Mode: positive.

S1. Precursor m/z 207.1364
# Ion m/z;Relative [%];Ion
119.0847;14;C9H11+
123.0795;13;C8H11O+
143.0845;9;C11H11+
147.0794;41;C10H11O+
147.1157;5;C11H15+
161.0950;24;C11H13O+
165.0899;100;C10H13O2+
171.0792;6;
189.0897;66;
207.1364;7;C13H19O2+ (precursor)
Which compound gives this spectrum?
Ion formula probably C13H19O2+. A better scan would help confirm this. (p = 0.84). Elutes at 417 s.
Structure candidates for C13H18O2 [M+H]+, most likely first: CC1=CCC2(O1)C(C)=CC(=O)CC2(C)C, p=0.04; 4-Oxo-b-ionone, CC(=O)C=CC1=C(C)C(=O)CCC1(C)C, p=0.03; 3,5,5-trimethyl-4-[(E)-3-oxobut-1-enyl]cyclohex-2-en-1-one, CC(=O)C=CC1C(C)=CC(=O)CC1(C)C, p=0.03; other, p=0.90

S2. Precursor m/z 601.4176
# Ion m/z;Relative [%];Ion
119.0847;3;C9H11+
120.0800;6;C8H10N+
122.0957;5;C8H12N+
246.2201;12;C17H28N+
262.2152;5;C17H28NO+
483.3086;3;C30H43O5+
557.3543;3;C32H49N2O6+
565.4005;3;
583.4102;14;
601.4203;100;C35H57N2O6+ (precursor)
Best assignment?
Ion formula C35H57N2O6+; adduct and structure open. (p = 0.96). Elutes at 388 s.

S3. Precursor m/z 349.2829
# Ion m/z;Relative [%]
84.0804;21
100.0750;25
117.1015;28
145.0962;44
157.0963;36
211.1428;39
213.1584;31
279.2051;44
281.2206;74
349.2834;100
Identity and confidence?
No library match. Tentative formulas, best first: C21H37N2O2+ 0.64. Top candidate: [M+H]+ of C21H36N2O2. Under C21H37N2O2+: main product ions: 281.2206 C16H29N2O2+, 279.2051 C16H27N2O2+, 213.1584 C11H21N2O2+, 211.1428 C11H19N2O2+, 157.0963 C7H13N2O2+, 145.0962 C6H13N2O2+, 117.1015 C5H13N2O+, 100.0750 C5H10NO+, 84.0804 C5H10N+. Mass differences fit C5H8 to 281.2206. Elutes at 375 s.

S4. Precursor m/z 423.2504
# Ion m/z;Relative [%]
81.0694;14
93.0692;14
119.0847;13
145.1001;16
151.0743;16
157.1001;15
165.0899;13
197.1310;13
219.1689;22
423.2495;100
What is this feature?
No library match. Formula: undetermined. Small ions: 165.0899 C10H13O2+, 157.1001 C12H13+, 151.0743 C9H11O2+, 145.1001 C11H13+, 119.0847 C9H11+, 93.0692 C7H9+, 81.0694 C6H9+. Elutes at 422 s.

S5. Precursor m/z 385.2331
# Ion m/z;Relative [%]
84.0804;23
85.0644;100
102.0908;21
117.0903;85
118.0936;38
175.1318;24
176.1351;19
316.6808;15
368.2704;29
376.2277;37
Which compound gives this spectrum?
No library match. Formula: undetermined. Small ions: 117.0903 C6H13O2+, 102.0908 C5H12NO+, 85.0644 C5H9O+, 84.0804 C5H10N+. Often a marker: 84.0804 (lysine or pipecolate immonium); isomers are possible. Elutes at 358 s.

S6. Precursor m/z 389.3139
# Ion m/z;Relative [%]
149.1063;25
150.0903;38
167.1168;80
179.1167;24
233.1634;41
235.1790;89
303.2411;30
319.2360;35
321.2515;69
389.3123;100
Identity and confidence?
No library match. Tentative formulas, best first: C24H41N2O2+ 0.66. Top candidate: [M+H]+ of C24H40N2O2. Under C24H41N2O2+: fragments: 321.2515 C19H33N2O2+, 319.2360 C19H31N2O2+, 303.2411 C19H31N2O+, 235.1790 C14H23N2O+, 233.1634 C14H21N2O+, 179.1167 C10H15N2O+, 167.1168 C9H15N2O+, 150.0903 C9H12NO+, 149.1063 C9H13N2+. Mass differences fit C5H8 to 321.2515. Elutes at 355 s.

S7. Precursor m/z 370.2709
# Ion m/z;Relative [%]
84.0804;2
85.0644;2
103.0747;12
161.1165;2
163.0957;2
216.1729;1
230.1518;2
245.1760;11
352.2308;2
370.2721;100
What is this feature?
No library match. Tentative formulas, best first: C24H36NO2+ 0.62. Under C24H36NO2+: assigned ions: 230.1518 C15H20NO+, 216.1729 C15H22N+, 103.0747 C5H11O2+, 85.0644 C5H9O+, 84.0804 C5H10N+. Elutes at 351 s.

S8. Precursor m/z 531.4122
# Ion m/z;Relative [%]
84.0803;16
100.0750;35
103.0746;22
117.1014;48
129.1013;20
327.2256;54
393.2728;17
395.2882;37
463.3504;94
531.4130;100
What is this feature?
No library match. Tentative formulas, best first: C32H55N2O4+ 0.87. Under C32H55N2O4+: main product ions: 463.3504 C27H47N2O4+, 395.2882 C22H39N2O4+, 393.2728 C22H37N2O4+, 327.2256 C17H31N2O4+, 129.1013 C6H13N2O+, 117.1014 C5H13N2O+, 103.0746 C5H11O2+, 100.0750 C5H10NO+, 84.0803 C5H10N+. Mass differences fit C5H8 to 463.3504. Elutes at 412 s.

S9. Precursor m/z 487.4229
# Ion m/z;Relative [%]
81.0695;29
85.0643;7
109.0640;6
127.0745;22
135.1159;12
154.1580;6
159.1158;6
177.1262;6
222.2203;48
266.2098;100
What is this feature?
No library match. Tentative formulas, best first: C31H55N2O2+ 0.65. Top candidate: [M+H]+ of C31H54N2O2. Under C31H55N2O2+: fragment formulas: 266.2098 C16H28NO2+, 222.2203 C15H28N+, 177.1262 C12H17O+, 159.1158 C12H15+, 154.1580 C10H20N+, 135.1159 C10H15+, 127.0745 C7H11O2+, 109.0640 C7H9O+, 85.0643 C5H9O+, 81.0695 C6H9+. Elutes at 353 s.

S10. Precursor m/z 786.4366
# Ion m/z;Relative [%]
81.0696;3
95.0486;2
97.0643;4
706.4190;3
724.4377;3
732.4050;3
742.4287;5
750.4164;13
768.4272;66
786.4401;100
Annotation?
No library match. Formula: undetermined. Mass differences fit H2O to 768.4272, 2 H2O to 750.4164. Small ions: 97.0643 C6H9O+. Elutes at 393 s.

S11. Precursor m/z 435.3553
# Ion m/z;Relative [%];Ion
88.0751;10;C4H10NO+
107.0847;14;C8H11+
114.0905;38;C6H12NO+
130.0853;17;C6H12NO2+
135.1158;74;C10H15+
147.1117;100;C6H15N2O2+
197.1633;14;C11H21N2O+
215.1739;100;C11H23N2O2+
367.2930;8;C21H39N2O3+
435.3551;33;C26H47N2O3+ (precursor)
Best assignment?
C26H47N2O3+; most likely C26H46N2O3 as [M+H]+. No structure assigned. Class: Prenol lipids. (p = 0.88). Elutes at 367 s.

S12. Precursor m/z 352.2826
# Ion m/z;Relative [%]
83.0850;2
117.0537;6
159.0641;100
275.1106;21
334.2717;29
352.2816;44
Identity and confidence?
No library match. Formula: undetermined. Mass differences fit H2O to 334.2717. Small ions: 117.0537 C5H9O3+. Elutes at 364 s.

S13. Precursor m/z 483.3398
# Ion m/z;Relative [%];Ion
88.0752;16;C4H10NO+
93.0693;14;C7H9+
105.0692;14;C8H9+
112.0749;19;C6H10NO+
114.0907;51;C6H12NO+
130.0855;20;C6H12NO2+
147.1118;100;C6H15N2O2+
197.1636;31;C11H21N2O+
215.1742;82;C11H23N2O2+
483.3427;16;C26H47N2O6+ (precursor)
Which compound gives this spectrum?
Ion formula probably C26H47N2O6+. (p = 0.65). Elutes at 369 s.

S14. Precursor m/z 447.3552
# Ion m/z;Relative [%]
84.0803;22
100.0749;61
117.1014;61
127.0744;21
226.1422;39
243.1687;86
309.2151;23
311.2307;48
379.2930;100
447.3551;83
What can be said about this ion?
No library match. Tentative formulas, best first: C27H47N2O3+ 0.84. Top candidate: [M+H]+ of C27H46N2O3. Under C27H47N2O3+: peaks explained: 379.2930 C22H39N2O3+, 311.2307 C17H31N2O3+, 309.2151 C17H29N2O3+, 243.1687 C12H23N2O3+, 226.1422 C12H20NO3+, 127.0744 C7H11O2+, 117.1014 C5H13N2O+, 100.0749 C5H10NO+, 84.0803 C5H10N+. Mass differences fit C5H8 to 379.2930. Elutes at 390 s.

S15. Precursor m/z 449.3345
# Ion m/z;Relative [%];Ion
81.0693;13;C6H9+
88.0750;14;C4H10NO+
93.0691;8;C7H9+
114.0904;39;C6H12NO+
130.0852;18;C6H12NO2+
147.1115;100;C6H15N2O2+
197.1631;11;C11H21N2O+
215.1737;70;C11H23N2O2+
381.2701;11;
449.3355;19;C26H45N2O4+ (precursor)
What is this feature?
C26H45N2O4+; most likely C26H44N2O4 as [M+H]+. No structure assigned. (p = 0.78). Elutes at 400 s.

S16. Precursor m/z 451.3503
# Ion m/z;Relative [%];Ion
109.1006;13;C8H13+
114.0907;43;C6H12NO+
130.0855;16;C6H12NO2+
147.1119;100;C6H15N2O2+
151.1108;14;C10H15O+
197.1635;13;C11H21N2O+
215.1743;85;C11H23N2O2+
383.2882;19;C21H39N2O4+
405.2136;35;
451.3514;39;C26H47N2O4+ (precursor)
What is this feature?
Ion formula probably C26H47N2O4+. (p = 0.61). Elutes at 359 s.

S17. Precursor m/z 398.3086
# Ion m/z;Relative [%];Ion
85.0644;9;C5H9O+
87.0436;28;C4H7O2+
89.0592;16;C4H9O2+
103.0747;13;C5H11O2+
107.0696;8;C4H11O3+
109.1005;6;C8H13+
135.0795;5;C9H11O+
159.1006;100;C8H15O3+
191.1264;29;C9H19O4+
398.3109;12;C19H44NO7+ (precursor)
Best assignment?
Ion formula probably C19H44NO7+. (p = 0.69). Elutes at 403 s.

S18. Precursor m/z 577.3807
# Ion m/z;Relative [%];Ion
82.0647;4;C5H8N+
119.0848;5;C9H11+
133.1004;9;C10H13+
138.0905;7;C8H12NO+
220.1685;5;C14H22NO+
262.1787;12;C16H24NO2+
280.1891;15;C16H26NO3+
541.3613;8;C32H49N2O5+
559.3723;49;
577.3826;100;C32H53N2O7+ (precursor)
Which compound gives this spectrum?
Ion formula C32H53N2O7+; adduct and structure open. (p = 0.90). Elutes at 361 s.

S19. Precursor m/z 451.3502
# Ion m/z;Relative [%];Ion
81.0695;9;C6H9+
88.0751;14;C4H10NO+
93.0693;9;C7H9+
109.1004;9;C8H13+
114.0906;39;C6H12NO+
130.0854;19;C6H12NO2+
147.1118;100;C6H15N2O2+
197.1636;13;C11H21N2O+
215.1741;67;C11H23N2O2+
451.3497;17;C26H47N2O4+ (precursor)
What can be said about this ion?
Ion formula probably C26H47N2O4+. (p = 0.61). Elutes at 408 s.

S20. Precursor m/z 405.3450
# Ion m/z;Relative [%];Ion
84.0803;12;C5H10N+
100.0750;37;C5H10NO+
109.1004;11;C8H13+
117.1014;43;C5H13N2O+
147.1158;15;C11H15+
185.1636;30;C10H21N2O+
203.1781;12;C15H23+
319.2721;14;C20H35N2O+
337.2826;15;C20H37N2O2+
405.3452;100;C25H45N2O2+ (precursor)
Which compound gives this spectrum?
Ion formula probably C25H45N2O2+. (p = 0.53). Elutes at 394 s.

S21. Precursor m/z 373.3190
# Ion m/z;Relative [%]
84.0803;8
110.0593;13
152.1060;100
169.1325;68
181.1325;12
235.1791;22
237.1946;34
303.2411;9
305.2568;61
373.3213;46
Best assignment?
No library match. Tentative formulas, best first: C24H41N2O+ 0.74. Top candidate: [M+H]+ of C24H40N2O. Under C24H41N2O+: peaks explained: 305.2568 C19H33N2O+, 303.2411 C19H31N2O+, 237.1946 C14H25N2O+, 235.1791 C14H23N2O+, 181.1325 C10H17N2O+, 169.1325 C9H17N2O+, 152.1060 C9H14NO+, 110.0593 C6H8NO+, 84.0803 C5H10N+. Mass differences fit C5H8 to 305.2568. Elutes at 376 s.

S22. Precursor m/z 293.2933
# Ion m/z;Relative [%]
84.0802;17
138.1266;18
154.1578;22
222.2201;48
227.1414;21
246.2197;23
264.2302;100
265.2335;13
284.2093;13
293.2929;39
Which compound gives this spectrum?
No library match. Formula: undetermined. Small ions: 154.1578 C10H20N+, 138.1266 C9H16N+, 84.0802 C5H10N+. Often a marker: 84.0802 (lysine or pipecolate immonium); isomers are possible. Elutes at 365 s.

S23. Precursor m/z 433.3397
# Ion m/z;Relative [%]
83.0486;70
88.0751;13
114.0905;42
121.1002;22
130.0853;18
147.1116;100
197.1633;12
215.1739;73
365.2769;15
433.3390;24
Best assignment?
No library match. Tentative formulas, best first: C26H45N2O3+ 0.88. Top candidate: [M+H]+ of C26H44N2O3. Under C26H45N2O3+: fragments: 365.2769 C21H37N2O3+, 215.1739 C11H23N2O2+, 197.1633 C11H21N2O+, 147.1116 C6H15N2O2+, 130.0853 C6H12NO2+, 121.1002 C9H13+, 114.0905 C6H12NO+, 88.0751 C4H10NO+, 83.0486 C5H7O+. Mass differences fit C5H8 to 365.2769. Elutes at 408 s.

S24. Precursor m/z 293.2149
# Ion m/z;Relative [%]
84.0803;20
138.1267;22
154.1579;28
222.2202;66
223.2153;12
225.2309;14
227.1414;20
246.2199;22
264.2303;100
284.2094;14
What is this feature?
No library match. Formula: undetermined. Small ions: 84.0803 C5H10N+. Often a marker: 84.0803 (lysine or pipecolate immonium); isomers are possible. Elutes at 366 s.

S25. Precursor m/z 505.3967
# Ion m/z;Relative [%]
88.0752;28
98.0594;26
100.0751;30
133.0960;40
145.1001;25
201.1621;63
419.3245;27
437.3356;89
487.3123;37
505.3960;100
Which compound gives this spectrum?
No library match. Tentative formulas, best first: C30H53N2O4+ 0.74. Top candidate: [M+H]+ of C30H52N2O4. Under C30H53N2O4+: main product ions: 437.3356 C25H45N2O4+, 419.3245 C25H43N2O3+, 201.1621 C15H21+, 145.1001 C11H13+, 133.0960 C5H13N2O2+, 100.0751 C5H10NO+, 98.0594 C5H8NO+, 88.0752 C4H10NO+. Mass differences fit C5H8 to 437.3356. Elutes at 378 s.

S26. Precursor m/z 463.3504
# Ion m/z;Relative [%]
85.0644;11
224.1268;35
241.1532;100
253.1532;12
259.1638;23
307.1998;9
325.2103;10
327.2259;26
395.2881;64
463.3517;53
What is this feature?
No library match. Tentative formulas, best first: C27H47N2O4+ 0.63. Top candidate: [M+H]+ of C27H46N2O4. Under C27H47N2O4+: assigned ions: 395.2881 C22H39N2O4+, 327.2259 C17H31N2O4+, 325.2103 C17H29N2O4+, 307.1998 C17H27N2O3+, 259.1638 C12H23N2O4+, 253.1532 C13H21N2O3+, 241.1532 C12H21N2O3+, 224.1268 C12H18NO3+, 85.0644 C5H9O+. Mass differences fit C5H8 to 395.2881. Elutes at 370 s.

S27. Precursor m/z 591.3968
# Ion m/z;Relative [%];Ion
86.0596;12;C4H8NO+
119.0848;3;C9H11+
124.0749;4;C7H10NO+
133.1003;6;C10H13+
262.1786;4;C16H24NO2+
276.1943;4;C17H26NO2+
280.1891;5;C16H26NO3+
555.3782;6;
573.3879;25;
591.3986;100;C33H55N2O7+ (precursor)
Annotation?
Ion formula probably C33H55N2O7+. (p = 0.86). Elutes at 389 s.

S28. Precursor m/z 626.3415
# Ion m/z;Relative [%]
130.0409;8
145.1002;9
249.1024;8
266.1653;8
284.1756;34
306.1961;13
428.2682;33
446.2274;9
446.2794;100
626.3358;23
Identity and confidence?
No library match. Formula: undetermined. Mass differences fit C6H12O6 to 446.2794. Small ions: 145.1002 C11H13+. Elutes at 414 s.

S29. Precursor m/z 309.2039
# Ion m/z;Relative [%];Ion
111.0797;12;C7H11O+
151.0745;40;C9H11O2+
177.0899;30;C11H13O2+
189.1262;22;C13H17O+
207.1367;34;C13H19O2+
233.1522;12;C15H21O2+
235.1314;20;C14H19O3+
273.1832;12;C18H25O2+
291.1935;31;C18H27O3+
309.2039;100;C18H29O4+ (precursor)
What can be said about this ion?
Ion formula probably C18H29O4+. The call may need more than this one scan. (p = 0.53). Elutes at 418 s.

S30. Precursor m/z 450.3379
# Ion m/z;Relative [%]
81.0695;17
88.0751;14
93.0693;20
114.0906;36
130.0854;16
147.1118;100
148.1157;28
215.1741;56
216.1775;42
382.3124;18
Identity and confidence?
Ion formula probably C26H45N2O4+. The selected precursor is its M+1 isotope peak. (p = 0.74). Elutes at 403 s.

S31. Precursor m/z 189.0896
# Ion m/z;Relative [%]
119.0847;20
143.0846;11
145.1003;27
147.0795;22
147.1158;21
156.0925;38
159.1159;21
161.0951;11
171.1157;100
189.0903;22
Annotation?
Ion formula C12H13O2+; adduct and structure open. Elutes at 417 s.

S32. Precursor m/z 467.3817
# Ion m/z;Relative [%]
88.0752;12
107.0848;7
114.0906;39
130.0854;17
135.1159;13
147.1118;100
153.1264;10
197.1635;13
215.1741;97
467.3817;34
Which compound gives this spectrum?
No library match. Tentative formulas, best first: C27H51N2O4+ 0.61. Under C27H51N2O4+: main product ions: 215.1741 C11H23N2O2+, 197.1635 C11H21N2O+, 153.1264 C10H17O+, 147.1118 C6H15N2O2+, 135.1159 C10H15+, 130.0854 C6H12NO2+, 114.0906 C6H12NO+, 107.0848 C8H11+, 88.0752 C4H10NO+. Elutes at 382 s.

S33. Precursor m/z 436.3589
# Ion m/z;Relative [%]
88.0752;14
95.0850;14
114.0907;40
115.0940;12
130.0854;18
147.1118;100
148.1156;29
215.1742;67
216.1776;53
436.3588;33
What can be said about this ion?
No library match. Formula: undetermined. Small ions: 147.1118 C6H15N2O2+, 130.0854 C6H12NO2+, 114.0907 C6H12NO+, 95.0850 C7H11+, 88.0752 C4H10NO+. Elutes at 419 s.

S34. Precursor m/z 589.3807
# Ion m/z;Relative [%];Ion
124.0749;10;C7H10NO+
133.1004;6;C10H13+
142.0854;8;C7H12NO2+
160.0959;7;C7H14NO3+
246.2201;6;C17H28N+
264.2306;7;C17H30NO+
292.1888;11;C17H26NO3+
553.3536;5;
571.3678;32;
589.3793;100;C33H53N2O7+ (precursor)
Annotation?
Ion formula probably C33H53N2O7+. (p = 0.77). Elutes at 376 s.

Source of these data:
Source given for the study: environmental samples
Mass spectrometer: Q Exactive
Study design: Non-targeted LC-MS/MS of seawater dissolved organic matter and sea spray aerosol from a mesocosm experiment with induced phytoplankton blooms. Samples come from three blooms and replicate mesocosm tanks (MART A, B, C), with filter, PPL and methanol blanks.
Material: sea spray aerosol
Bloom: 1
Setting: BEAST 2018 mesocosm experiment
Study: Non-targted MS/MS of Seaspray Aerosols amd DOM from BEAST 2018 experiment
Keywords: DOM, Seaspray, Aerosol
Repository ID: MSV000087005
